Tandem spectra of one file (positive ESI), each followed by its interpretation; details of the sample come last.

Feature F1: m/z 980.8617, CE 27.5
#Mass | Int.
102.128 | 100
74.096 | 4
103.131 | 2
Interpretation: Ion formula probably C63H114NO6+.

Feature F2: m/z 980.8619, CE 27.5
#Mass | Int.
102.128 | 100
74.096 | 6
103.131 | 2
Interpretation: Ion formula probably C63H114NO6+.

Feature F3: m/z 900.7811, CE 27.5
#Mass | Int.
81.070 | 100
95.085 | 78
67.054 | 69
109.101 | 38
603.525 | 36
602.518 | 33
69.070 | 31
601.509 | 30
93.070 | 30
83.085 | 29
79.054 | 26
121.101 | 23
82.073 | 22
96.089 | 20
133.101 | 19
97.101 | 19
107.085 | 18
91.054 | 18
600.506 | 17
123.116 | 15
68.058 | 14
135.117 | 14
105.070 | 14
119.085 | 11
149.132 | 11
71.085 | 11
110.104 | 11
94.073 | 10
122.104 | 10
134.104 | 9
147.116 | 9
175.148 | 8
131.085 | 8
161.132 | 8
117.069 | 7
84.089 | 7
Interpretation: Low-mass fragments fit 161.132 C12H17+, 149.132 C11H17+, 147.116 C11H15+, 135.117 C10H15+, 133.101 C10H13+, 131.085 C10H11+, 123.116 C9H15+, 121.101 C9H13+, 119.085 C9H11+, 117.069 C9H9+, 109.101 C8H13+, 107.085 C8H11+, 105.070 C8H9+, 97.101 C7H13+, 95.085 C7H11+, 93.070 C7H9+, 91.054 C7H7+, 83.085 C6H11+, 81.070 C6H9+, 79.054 C6H7+, 71.085 C5H11+, 69.070 C5H9+, 67.054 C5H7+. No confident formula. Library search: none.

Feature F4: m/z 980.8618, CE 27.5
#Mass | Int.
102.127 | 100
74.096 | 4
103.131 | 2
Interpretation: Ion formula probably C63H114NO6+.

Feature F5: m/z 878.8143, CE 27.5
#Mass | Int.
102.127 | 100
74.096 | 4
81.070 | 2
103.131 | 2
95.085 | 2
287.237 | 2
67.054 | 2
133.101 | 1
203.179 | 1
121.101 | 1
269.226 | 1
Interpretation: Ion formula probably C55H108NO6+.

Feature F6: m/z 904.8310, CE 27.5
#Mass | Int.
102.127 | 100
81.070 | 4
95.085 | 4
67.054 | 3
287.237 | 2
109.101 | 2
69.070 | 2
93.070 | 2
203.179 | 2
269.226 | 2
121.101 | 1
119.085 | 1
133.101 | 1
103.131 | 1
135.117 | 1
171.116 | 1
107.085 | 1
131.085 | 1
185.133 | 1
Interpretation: Ion formula probably C57H110NO6+.

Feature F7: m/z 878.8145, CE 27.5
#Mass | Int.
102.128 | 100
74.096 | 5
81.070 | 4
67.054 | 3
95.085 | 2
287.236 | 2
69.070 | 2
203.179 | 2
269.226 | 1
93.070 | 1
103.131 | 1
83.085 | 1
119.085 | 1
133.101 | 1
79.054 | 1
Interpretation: Ion formula probably C55H108NO6+.

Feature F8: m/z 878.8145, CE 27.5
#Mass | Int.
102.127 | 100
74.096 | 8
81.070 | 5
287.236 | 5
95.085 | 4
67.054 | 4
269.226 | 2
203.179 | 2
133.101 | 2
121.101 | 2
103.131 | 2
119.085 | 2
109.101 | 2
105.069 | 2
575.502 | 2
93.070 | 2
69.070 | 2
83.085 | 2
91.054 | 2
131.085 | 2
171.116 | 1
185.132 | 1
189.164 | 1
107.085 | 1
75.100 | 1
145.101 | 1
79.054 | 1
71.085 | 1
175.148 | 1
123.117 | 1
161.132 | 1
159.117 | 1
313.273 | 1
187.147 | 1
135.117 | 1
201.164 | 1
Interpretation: Ion formula probably C55H108NO6+.
Peak formulas, by exact mass: m/z 287.236 C20H31O+; m/z 95.085 C7H11+; m/z 81.070 C6H9+

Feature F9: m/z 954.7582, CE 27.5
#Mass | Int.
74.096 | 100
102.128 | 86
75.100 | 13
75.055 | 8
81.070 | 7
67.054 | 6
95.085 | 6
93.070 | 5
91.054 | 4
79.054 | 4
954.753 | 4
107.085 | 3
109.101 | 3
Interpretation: Ion formula probably C61H102NaO6+. The selected precursor is its M+1 isotope peak.

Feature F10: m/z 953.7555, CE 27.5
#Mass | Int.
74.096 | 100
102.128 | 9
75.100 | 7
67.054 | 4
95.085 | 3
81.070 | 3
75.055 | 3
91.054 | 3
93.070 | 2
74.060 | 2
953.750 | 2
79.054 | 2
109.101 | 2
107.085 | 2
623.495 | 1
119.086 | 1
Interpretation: Ion formula probably C61H102NaO6+. Some main peaks are unassigned, so the spectrum may be mixed.

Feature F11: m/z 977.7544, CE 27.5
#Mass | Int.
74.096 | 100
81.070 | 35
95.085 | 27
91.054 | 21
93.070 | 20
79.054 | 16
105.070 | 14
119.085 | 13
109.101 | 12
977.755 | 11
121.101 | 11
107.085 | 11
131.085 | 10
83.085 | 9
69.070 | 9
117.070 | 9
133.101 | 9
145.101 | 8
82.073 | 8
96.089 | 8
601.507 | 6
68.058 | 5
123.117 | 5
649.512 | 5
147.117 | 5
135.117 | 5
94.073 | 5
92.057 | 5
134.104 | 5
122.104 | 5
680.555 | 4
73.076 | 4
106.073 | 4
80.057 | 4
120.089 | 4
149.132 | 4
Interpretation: Ion formula C63H102NaO6+; adduct and structure open. Likely class: Glycerolipids. Another ion of the same compound would help confirm this.
Peak formulas, by exact mass: m/z 977.755 precursor; m/z 147.117 C11H15+; m/z 145.101 C11H13+; m/z 135.117 C10H15+; m/z 133.101 C10H13+; m/z 131.085 C10H11+; m/z 123.117 C9H15+; m/z 121.101 C9H13+; m/z 119.085 C9H11+; m/z 117.070 C9H9+; m/z 109.101 C8H13+; m/z 107.085 C8H11+; m/z 105.070 C8H9+; m/z 95.085 C7H11+; m/z 93.070 C7H9+; m/z 91.054 C7H7+; m/z 83.085 C6H11+; m/z 81.070 C6H9+; m/z 79.054 C6H7+; m/z 69.070 C5H9+

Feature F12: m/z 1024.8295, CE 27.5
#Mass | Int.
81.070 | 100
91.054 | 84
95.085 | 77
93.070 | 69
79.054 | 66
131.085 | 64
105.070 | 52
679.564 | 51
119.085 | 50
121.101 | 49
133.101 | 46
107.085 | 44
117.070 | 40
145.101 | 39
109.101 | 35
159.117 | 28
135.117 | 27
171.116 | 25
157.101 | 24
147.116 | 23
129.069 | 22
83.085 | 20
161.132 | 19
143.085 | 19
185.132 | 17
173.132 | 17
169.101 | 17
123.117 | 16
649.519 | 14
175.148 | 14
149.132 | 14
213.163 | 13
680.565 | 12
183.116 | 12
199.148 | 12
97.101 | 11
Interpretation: Ion formula probably C67H110NO6+.
Peak formulas, by exact mass: m/z 679.564 C45H75O4+; m/z 649.519 C43H69O4+; m/z 213.163 C16H21+; m/z 199.148 C15H19+; m/z 185.132 C14H17+; m/z 183.116 C14H15+; m/z 175.148 C13H19+; m/z 173.132 C13H17+; m/z 171.116 C13H15+; m/z 169.101 C13H13+; m/z 161.132 C12H17+; m/z 159.117 C12H15+; m/z 157.101 C12H13+; m/z 149.132 C11H17+; m/z 147.116 C11H15+; m/z 145.101 C11H13+; m/z 143.085 C11H11+; m/z 135.117 C10H15+; m/z 133.101 C10H13+; m/z 131.085 C10H11+; m/z 129.069 C10H9+; m/z 123.117 C9H15+; m/z 121.101 C9H13+; m/z 119.085 C9H11+; m/z 117.070 C9H9+; m/z 109.101 C8H13+; m/z 107.085 C8H11+; m/z 105.070 C8H9+; m/z 97.101 C7H13+; m/z 95.085 C7H11+; m/z 93.070 C7H9+; m/z 91.054 C7H7+; m/z 83.085 C6H11+; m/z 81.070 C6H9+; m/z 79.054 C6H7+

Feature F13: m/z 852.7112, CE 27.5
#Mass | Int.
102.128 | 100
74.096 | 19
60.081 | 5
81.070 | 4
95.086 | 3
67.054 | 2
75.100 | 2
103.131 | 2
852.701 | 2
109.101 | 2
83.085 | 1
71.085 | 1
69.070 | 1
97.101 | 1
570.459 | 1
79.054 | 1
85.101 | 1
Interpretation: Ion formula probably C53H96NaO6+. The selected precursor is its M+1 isotope peak.

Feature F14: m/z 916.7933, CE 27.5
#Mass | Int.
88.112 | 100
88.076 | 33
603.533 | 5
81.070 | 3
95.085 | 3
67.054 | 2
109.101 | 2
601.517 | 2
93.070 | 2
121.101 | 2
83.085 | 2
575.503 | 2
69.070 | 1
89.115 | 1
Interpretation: Low-mass fragments fit 88.112 C5H14N+, 88.076 C4H10NO+. No confident formula. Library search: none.

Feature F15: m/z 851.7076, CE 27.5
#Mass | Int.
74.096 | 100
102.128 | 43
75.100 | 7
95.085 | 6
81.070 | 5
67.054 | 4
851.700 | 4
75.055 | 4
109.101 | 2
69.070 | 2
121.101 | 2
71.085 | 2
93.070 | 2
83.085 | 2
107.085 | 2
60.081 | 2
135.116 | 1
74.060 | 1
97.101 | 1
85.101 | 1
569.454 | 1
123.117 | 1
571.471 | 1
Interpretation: Ion formula probably C53H96NaO6+. This scan alone may not settle the call. Some main peaks are unassigned, so the spectrum may be mixed.

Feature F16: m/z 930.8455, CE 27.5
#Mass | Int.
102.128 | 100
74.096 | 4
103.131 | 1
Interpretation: Ion formula probably C59H112NO6+.
